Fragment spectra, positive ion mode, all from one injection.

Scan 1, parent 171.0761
95.0603   636 "C5H7N2+"; 96.0679   999; 97.0750   250 "C5H9N2+"; 125.0704   661 "C6H9N2O+"; 126.0737   59; 171.0761   294 "C7H11N2O3+ (precursor)"
[M+H]+ of C7H10N2O3; best candidate, uncertain: 1-methyl-5-imidazolelactic acid, Cn1cncc1CC(O)C(=O)O. Class: Azoles. tR 0.3 min.
Candidates for C7H10N2O3 [M+H]+, with the chance of each: 1-methyl-5-imidazolelactic acid, Cn1cncc1CC(O)C(=O)O: 63% | 2-hydroxy-3-(1-methylimidazol-4-yl)propanoic acid, Cn1cnc(CC(O)C(=O)O)c1: 7% | other: 30%

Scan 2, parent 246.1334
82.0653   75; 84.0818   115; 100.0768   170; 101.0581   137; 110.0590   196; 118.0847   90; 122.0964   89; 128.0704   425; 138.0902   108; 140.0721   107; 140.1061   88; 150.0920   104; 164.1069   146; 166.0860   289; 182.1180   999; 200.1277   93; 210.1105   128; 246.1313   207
Best ion formula, uncertain: C11H20NO5+. tR 0.4 min.

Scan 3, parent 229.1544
70.0664   102; 96.0817   45; 114.0549   92 "C5H8NO2+"; 116.0715   43; 121.0757   466 "C7H9N2+"; 122.0222   46 "C6H4NO2+"; 124.0748   66 "C7H10NO+"; 140.0333   83; 142.0855   837 "C7H12NO2+"; 143.0910   54; 149.0705   999 "C8H9N2O+"; 150.0735   152; 164.0347   68; 167.0813   170 "C8H11N2O2+"; 191.0817   132; 209.0929   56; 227.1004   50; 229.1547   781 "C11H21N2O3+ (precursor)"
[M]+ of C11H21N2O3; best candidate, uncertain: Tmap, CC(C(=O)N1CCCC1C(=O)[O-])[N+](C)(C)C. A better scan would help confirm this. tR 0.4 min.
Candidates for C11H20N2O3 [M]+, with the chance of each: Tmap, CC(C(=O)N1CCCC1C(=O)[O-])[N+](C)(C)C: 63% | other: 37%

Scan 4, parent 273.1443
98.0593   200 "C5H8NO+"; 110.0607   146 "C6H8NO+"; 123.0553   574 "C6H7N2O+"; 128.0693   267 "C6H10NO2+"; 136.0765   193; 144.0900   181; 148.0851   273; 150.1022   999; 151.1045   162; 152.0789   145; 174.0916   138 "C11H12NO+"; 176.0817   158; 178.0883   208; 182.1057   287; 194.0920   861; 195.0955   178; 196.1072   598; 240.0987   284
Best ion formula, uncertain: C12H21N2O5+. A better scan would help confirm this. tR 0.5 min.
Candidates for C12H20N2O5 [M+H]+, with the chance of each: 4-[5-(3,4-dihydroxybutyl)pyrazin-2-yl]butane-1,2,3-triol, OCC(O)CCc1cnc(CC(O)C(O)CO)cn1: 12% | other: 88%

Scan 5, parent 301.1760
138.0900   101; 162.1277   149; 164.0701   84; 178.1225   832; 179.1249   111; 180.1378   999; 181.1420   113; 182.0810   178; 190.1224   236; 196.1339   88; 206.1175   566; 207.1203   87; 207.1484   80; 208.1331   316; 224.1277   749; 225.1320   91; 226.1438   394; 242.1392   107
Mass differences fit C2H5NO2 to 226.1438. tR 0.5 min.

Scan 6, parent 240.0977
107.0586   94 "C6H7N2+"; 135.0550   282 "C7H7N2O+"; 135.0779   105; 136.0770   121; 137.0865   97; 148.0865   519 "C8H10N3+"; 150.1015   295 "C8H12N3+"; 163.0763   110; 164.0700   280 "C9H10NO2+"; 176.0813   863 "C9H10N3O+"; 178.1223   384; 179.1288   78; 182.0812   344 "C9H12NO3+"; 194.0923   999 "C9H12N3O2+"; 195.0946   78; 206.1172   96; 224.1283   491; 240.0982   179 "C10H14N3O4+ (precursor)"
Likely formula C10H13N3O4 ([M+H]+, ion C10H14N3O4+). Class: Carboxylic acids and derivatives. tR 0.5 min.

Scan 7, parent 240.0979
107.0607   103 "C6H7N2+"; 121.0755   96 "C7H9N2+"; 135.0546   356 "C7H7N2O+"; 135.0786   121 "C9H11O+"; 136.0761   194 "C8H10NO+"; 137.0843   119; 148.0862   590 "C8H10N3+"; 150.0996   351 "C8H12N3+"; 163.0741   156; 164.0703   406 "C9H10NO2+"; 176.0812   965 "C9H10N3O+"; 178.1225   508; 179.1288   103; 182.0814   490 "C9H12NO3+"; 194.0924   999 "C9H12N3O2+"; 195.0955   95; 224.1274   613; 240.0984   154 "C10H14N3O4+ (precursor)"
Likely formula C10H13N3O4 ([M+H]+, ion C10H14N3O4+). Class: Carboxylic acids and derivatives. tR 0.5 min.

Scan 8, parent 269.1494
109.0761   466 "C6H9N2+"; 128.1054   70 "C7H14NO+"; 132.0808   56 "C9H10N+"; 149.1069   511 "C9H13N2+"; 150.0787   52; 150.1089   119; 151.0864   529 "C8H11N2O+"; 153.0661   55 "C7H9N2O2+"; 162.1010   58; 163.1211   52 "C10H15N2+"; 169.0954   201 "C8H13N2O2+"; 190.1359   55; 191.1182   207; 207.1180   58; 208.1437   137; 209.1294   395; 250.1555   62; 269.1488   999 "C13H21N2O4+ (precursor)"
Likely formula C13H20N2O4 ([M+H]+, ion C13H21N2O4+). A better scan would help confirm this. tR 0.7 min.

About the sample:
Source given for the study: food metagenome
MS platform: maXis
Run details: extract: ethanol; method: C18 reversed-phase UHPLC, maXis Impact, positive mode; material: turkey
Project: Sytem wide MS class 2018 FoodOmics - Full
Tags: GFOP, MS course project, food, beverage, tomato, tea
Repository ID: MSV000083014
